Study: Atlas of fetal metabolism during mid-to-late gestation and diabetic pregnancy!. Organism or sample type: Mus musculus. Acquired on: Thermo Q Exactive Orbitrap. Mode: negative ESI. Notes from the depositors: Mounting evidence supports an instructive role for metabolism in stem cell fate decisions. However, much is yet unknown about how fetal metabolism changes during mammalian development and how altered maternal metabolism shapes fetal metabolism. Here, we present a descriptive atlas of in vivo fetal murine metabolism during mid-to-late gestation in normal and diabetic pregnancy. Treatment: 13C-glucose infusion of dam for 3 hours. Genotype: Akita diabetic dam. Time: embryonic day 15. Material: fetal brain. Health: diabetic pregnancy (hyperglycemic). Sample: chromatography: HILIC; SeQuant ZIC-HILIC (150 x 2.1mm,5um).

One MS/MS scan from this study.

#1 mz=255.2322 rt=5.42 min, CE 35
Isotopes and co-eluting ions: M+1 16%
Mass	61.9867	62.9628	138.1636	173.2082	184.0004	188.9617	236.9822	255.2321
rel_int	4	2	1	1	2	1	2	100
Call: Ion formula C16H31O2-; adduct and structure open.
